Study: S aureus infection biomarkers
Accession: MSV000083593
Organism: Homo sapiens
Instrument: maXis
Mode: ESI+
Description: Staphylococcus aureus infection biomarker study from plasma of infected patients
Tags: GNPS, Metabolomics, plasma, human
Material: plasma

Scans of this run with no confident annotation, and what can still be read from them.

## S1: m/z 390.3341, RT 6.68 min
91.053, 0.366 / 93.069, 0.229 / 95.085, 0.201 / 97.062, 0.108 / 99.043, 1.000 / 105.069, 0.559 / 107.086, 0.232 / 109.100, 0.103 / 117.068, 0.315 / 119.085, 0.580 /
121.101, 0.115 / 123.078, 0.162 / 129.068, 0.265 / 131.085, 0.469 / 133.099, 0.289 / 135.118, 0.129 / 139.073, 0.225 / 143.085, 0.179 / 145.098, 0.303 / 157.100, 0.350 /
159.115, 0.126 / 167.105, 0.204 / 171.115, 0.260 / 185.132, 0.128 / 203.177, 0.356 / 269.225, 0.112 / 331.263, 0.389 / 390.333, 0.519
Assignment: Ranked ion formulas (unconfirmed): C25H44NO2+ (score 0.72, explains 83%). Top candidate: [M+H]+ of C25H43NO2. If C25H44NO2+: fragments: 331.263 C22H35O2+, 203.177 C15H23+, 185.132 C14H17+, 171.115 C13H15+, 167.105 C10H15O2+, 159.115 C12H15+, 157.100 C12H13+, 143.085 C11H11+, 131.085 C10H11+, 129.068 C10H9+, 121.101 C9H13+, 119.085 C9H11+, 117.068 C9H9+, 109.100 C8H13+, 107.086 C8H11+, 105.069 C8H9+, 99.043 C5H7O2+, 95.085 C7H11+, 93.069 C7H9+, 91.053 C7H7+.

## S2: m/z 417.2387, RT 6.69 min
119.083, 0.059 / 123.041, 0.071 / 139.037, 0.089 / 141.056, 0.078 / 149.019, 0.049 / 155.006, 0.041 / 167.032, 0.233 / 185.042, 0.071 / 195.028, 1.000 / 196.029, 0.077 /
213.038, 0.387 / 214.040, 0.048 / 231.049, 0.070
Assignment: Tentative composition C21H38O6P+. This ion alone may not settle the call.

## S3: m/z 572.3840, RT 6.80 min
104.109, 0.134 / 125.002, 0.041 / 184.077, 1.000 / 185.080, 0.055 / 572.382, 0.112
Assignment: Ranked ion formulas (unconfirmed): C34H55NO4P+ (score 0.15, explains 76%).

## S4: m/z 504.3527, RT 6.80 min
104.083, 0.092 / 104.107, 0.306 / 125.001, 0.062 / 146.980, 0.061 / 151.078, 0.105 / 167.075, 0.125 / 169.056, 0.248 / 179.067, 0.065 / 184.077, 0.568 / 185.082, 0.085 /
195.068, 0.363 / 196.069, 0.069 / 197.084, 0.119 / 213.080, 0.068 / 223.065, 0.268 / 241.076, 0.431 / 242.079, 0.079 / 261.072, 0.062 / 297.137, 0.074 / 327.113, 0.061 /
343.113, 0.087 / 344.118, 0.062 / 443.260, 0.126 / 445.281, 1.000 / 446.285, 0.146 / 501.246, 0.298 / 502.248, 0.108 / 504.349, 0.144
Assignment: Precursor loses C3H9N to 445.281. Small ions: 104.107 C5H14NO+, 104.083 C3H10N3O+. Often a marker: 104.107 (choline); isomers are possible.

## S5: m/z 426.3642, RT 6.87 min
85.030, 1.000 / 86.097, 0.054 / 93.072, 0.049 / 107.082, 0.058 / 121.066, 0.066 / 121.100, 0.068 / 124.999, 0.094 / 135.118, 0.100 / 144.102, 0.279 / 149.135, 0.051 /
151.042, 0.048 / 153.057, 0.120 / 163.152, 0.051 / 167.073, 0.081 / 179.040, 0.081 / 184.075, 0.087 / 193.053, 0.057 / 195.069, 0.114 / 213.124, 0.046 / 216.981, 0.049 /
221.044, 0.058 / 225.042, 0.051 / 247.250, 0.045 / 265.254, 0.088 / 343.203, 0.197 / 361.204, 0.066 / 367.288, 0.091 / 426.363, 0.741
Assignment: Small ions: 135.118 C10H15+, 86.097 C5H12N+.

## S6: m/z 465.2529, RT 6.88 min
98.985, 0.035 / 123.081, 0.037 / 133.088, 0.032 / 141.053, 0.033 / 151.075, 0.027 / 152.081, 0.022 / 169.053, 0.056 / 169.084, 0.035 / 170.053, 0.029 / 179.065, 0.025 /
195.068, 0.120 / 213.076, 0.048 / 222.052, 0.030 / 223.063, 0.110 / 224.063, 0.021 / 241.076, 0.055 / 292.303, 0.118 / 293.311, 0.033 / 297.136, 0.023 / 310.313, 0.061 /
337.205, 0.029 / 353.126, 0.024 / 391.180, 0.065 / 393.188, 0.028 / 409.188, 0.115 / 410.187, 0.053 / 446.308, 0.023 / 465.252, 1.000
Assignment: Precursor loses C4H8 to 409.188. Small ions: 123.081 C8H11O+.

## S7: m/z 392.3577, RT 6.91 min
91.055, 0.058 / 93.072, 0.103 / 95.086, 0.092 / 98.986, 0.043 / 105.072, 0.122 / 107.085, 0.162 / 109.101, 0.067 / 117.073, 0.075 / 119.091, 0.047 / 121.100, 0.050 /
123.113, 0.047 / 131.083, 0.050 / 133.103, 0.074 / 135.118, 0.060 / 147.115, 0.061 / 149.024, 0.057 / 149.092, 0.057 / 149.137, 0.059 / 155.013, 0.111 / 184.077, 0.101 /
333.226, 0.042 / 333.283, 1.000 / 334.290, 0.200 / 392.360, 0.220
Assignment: Precursor loses C3H9N to 333.283. Small ions: 109.101 C8H13+, 95.086 C7H11+, 91.055 C7H7+.

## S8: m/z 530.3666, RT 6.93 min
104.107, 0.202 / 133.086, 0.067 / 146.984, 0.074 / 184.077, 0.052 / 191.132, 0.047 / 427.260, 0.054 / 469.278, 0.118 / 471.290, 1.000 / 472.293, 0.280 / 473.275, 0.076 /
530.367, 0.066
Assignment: Precursor loses C3H9N to 471.290. Small ions: 104.107 C5H14NO+. Often a marker: 104.107 (choline); isomers are possible.

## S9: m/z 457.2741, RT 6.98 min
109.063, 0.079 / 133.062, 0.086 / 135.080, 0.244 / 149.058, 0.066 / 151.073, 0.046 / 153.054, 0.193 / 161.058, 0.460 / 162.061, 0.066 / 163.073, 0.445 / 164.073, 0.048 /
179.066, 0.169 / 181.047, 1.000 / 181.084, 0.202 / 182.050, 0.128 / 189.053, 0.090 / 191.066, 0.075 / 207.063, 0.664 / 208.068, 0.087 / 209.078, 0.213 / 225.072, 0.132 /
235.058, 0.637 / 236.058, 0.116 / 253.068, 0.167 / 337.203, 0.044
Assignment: Tentative composition C24H41O8+. Confidence 0.69.
Fragment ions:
- 109.063 C7H9O+
- 135.080 C9H11O+
- 149.058 C9H9O2+
- 151.073 C9H11O2+
- 153.054 C8H9O3+
- 161.058 C10H9O2+
- 181.047 C9H9O4+
- 181.084 C10H13O3+
- 189.053 C11H9O3+
- 207.063 C11H11O4+
- 209.078 C11H13O4+
- 235.058 C12H11O5+
- 337.203 C19H29O5+ (C5H12O3 lost)

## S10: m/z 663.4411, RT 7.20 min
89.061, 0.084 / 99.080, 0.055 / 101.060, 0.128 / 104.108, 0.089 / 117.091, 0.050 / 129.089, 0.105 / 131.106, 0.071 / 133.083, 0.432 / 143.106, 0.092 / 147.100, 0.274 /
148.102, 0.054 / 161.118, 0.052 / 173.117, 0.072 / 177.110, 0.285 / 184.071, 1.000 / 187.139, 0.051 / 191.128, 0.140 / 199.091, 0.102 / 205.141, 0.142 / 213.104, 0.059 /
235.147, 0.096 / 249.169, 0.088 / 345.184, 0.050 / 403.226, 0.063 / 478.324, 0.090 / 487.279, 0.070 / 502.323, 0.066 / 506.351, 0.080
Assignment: Small ions: 104.108 C5H14NO+, 89.061 C4H9O2+.

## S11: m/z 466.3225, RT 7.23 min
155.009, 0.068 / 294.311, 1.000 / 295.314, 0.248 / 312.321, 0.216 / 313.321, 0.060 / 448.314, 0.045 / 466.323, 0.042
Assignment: Tentative composition C23H49NO6P+. A better scan would help confirm this.

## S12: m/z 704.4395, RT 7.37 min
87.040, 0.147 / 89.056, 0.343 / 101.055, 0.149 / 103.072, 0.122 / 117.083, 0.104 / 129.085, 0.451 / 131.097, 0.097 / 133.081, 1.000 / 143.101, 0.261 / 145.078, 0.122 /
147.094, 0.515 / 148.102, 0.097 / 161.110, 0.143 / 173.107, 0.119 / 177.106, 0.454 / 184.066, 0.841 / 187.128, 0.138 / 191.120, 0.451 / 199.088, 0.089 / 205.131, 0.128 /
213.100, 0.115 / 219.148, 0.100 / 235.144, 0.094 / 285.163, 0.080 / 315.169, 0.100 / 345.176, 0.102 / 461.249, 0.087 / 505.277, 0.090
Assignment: Tentative composition C32H66NO15+. This spectrum alone may not be enough to confirm it. Much of the strong signal is not assigned to this ion.

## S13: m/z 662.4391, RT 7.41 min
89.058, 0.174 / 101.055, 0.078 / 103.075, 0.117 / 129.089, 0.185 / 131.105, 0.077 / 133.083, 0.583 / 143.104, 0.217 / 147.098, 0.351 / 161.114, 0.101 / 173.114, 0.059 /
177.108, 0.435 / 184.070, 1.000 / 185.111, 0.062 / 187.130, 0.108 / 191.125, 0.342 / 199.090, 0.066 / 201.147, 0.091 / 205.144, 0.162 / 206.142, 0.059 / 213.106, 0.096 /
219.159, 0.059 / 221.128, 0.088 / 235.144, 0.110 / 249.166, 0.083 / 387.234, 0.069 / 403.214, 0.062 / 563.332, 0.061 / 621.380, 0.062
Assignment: Small ions: 89.058 C4H9O2+. Often a marker: 89.058 (polyethylene glycol unit); isomers are possible.

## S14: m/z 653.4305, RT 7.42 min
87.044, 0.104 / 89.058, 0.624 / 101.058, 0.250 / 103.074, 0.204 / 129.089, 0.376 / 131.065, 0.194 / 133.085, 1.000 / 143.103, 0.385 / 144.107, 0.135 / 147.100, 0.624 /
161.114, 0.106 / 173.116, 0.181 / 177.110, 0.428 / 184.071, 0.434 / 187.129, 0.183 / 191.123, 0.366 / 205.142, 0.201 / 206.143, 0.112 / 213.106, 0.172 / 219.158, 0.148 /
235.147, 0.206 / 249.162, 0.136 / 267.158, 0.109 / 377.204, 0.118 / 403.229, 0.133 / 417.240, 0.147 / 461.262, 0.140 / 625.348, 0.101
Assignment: Small ions: 89.058 C4H9O2+, 87.044 C4H7O2+. Often a marker: 89.058 (polyethylene glycol unit); isomers are possible.

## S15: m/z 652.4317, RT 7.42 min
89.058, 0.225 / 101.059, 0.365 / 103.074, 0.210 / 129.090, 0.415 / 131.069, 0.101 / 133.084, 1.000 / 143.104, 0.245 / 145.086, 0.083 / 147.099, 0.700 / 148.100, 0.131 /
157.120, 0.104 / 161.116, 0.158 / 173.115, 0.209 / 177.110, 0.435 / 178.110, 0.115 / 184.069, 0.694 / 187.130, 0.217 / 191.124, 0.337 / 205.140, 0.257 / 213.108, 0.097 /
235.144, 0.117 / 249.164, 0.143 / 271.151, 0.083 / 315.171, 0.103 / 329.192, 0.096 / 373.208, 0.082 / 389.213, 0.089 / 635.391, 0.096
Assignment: Tentatively the lipid PC 28:4 (C36H64NO8P, [M+H-H2O]+). Confidence 0.59.
Fragment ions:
- 101.059 C5H9O2+
- 103.074 C5H11O2+
- 129.090 C7H13O2+
- 131.069 C6H11O3+
- 145.086 C7H13O3+
- 157.120 C9H17O2+
- 161.116 C8H17O3+
- 173.115 C9H17O3+
- 187.130 C10H19O3+
- 235.144 C11H24O3P+
- 249.164 C19H21+
